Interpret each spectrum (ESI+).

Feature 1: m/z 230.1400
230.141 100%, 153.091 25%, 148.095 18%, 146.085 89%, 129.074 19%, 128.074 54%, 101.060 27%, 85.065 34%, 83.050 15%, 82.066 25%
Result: Ion formula C11H20NO4+; adduct and structure open. Elutes at 2.8 min.

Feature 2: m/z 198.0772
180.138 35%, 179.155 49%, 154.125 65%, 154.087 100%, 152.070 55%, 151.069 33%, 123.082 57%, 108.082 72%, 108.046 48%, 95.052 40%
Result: Ion formula C9H12NO4+; adduct and structure open. Much of the strong signal is not assigned to this ion. Elutes at 3.0 min.

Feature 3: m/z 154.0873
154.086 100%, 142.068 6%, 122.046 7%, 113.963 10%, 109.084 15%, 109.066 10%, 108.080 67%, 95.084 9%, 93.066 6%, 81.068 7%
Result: Ion formula C8H12NO2+; adduct and structure open. Elutes at 3.0 min.

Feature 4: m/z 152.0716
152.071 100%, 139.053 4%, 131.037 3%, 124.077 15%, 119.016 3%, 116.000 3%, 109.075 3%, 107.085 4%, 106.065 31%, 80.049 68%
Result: Best ion formula, uncertain: C8H10NO2+. Possibly formed in the source. Elutes at 3.0 min.
Fragment ions: 152.071 C8H10NO2+ (precursor); 124.077 C7H10NO+; 80.049 C5H6N+

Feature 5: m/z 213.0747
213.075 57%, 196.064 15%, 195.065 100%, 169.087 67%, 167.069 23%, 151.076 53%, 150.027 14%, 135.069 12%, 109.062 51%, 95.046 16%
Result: Neutral losses: H2O to 195.065, CH2O2 to 167.069. Elutes at 2.7 min.

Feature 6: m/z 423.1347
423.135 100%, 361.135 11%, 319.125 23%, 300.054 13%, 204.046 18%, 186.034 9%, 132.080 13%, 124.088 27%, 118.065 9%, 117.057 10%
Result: Likely formula C18H22N4O6S ([M+H]+, ion C18H23N4O6S+). Elutes at 2.9 min.
Fragment ions: 423.135 C18H23N4O6S+ (precursor); 361.135 C17H21N4O3S+; 124.088 C6H10N3+; 117.057 C8H7N+•

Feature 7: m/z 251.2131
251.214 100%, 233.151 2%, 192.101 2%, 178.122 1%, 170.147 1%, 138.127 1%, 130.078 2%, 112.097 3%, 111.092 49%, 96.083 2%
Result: Best ion formula, uncertain: C15H27N2O+. Elutes at 3.1 min.
Fragment ions: 251.214 C15H27N2O+ (precursor); 111.092 C6H11N2+

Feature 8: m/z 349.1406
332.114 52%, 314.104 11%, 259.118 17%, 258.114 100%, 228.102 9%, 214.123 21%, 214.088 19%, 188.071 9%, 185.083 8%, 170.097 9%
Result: Reads as calcium adduct ion (CaC13H27NO7+). Elutes at 2.8 min.

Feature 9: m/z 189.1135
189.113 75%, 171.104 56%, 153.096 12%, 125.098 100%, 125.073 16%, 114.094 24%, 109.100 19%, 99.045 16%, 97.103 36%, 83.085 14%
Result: Ion formula C9H17O4+; adduct and structure open. Elutes at 3.0 min.

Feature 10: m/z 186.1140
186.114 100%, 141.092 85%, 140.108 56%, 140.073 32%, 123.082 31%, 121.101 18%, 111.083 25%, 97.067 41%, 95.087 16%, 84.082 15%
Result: Best ion formula, uncertain: C9H16NO3+. Elutes at 2.9 min.
Fragment ions: 186.114 C9H16NO3+ (precursor); 141.092 C8H13O2+; 140.108 C8H14NO+; 123.082 C8H11O+

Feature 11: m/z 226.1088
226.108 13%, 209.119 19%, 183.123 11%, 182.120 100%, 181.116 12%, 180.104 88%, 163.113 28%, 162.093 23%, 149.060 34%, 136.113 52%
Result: Likely formula C11H15NO4 ([M+H]+, ion C11H16NO4+). Elutes at 3.3 min.
Fragment ions: 226.108 C11H16NO4+ (precursor); 180.104 C10H14NO2+; 162.093 C10H12NO+; 149.060 C9H9O2+; 136.113 C9H14N+

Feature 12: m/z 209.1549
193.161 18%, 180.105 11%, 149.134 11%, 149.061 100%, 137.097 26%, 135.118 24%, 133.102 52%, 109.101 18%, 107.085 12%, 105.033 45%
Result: Ion formula C13H21O2+; adduct and structure open. A better scan would help confirm this. Elutes at 3.3 min.
Chance of each structure for C13H20O2 [M+H]+: CC(=O)C=CC12OC1(C)CCCC2(C)C (19%); CC1=CC(=O)CC(C)(C)C1C=CC(C)O (4%); Nectriatone C, CC(=O)C=CC1(C)C(C)CCC(=O)C1C (3%); not listed (74%)
Fragment ions: 149.134 C11H17+; 137.097 C9H13O+; 135.118 C10H15+; 133.102 C10H13+; 109.101 C8H13+; 107.085 C8H11+; 105.033 C7H5O+

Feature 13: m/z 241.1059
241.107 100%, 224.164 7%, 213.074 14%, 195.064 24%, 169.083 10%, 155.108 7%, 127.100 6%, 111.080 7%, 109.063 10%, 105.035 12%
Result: Neutral losses: C2H4 to 213.074, C2H6O to 195.064, C5H8O4 to 109.063. Elutes at 3.1 min.

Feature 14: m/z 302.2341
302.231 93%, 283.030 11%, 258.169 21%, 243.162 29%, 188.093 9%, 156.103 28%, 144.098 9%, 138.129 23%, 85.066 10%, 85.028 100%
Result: Candidate ion formulas, none certain: C16H32NO4+ (score 0.46, explains 39%). Small ions: 138.129 C9H16N+, 85.066 C5H9O+, 85.028 C4H5O2+. Elutes at 3.3 min.

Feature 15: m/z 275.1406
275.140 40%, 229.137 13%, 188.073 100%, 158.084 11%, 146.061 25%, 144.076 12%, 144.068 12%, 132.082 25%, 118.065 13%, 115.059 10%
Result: Best ion formula, uncertain: C15H19N2O3+. A better scan would help confirm this. Elutes at 2.7 min.

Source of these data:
Sample origin: Homo sapiens
Acquired on: maXis
Material: stool
Clinical group: rotavirus vaccine non-responder
Recent antibiotic use: Never
Extract: ethanol extraction
Dataset: CMI - UVA Fecal Metabolomics 10.11.2018
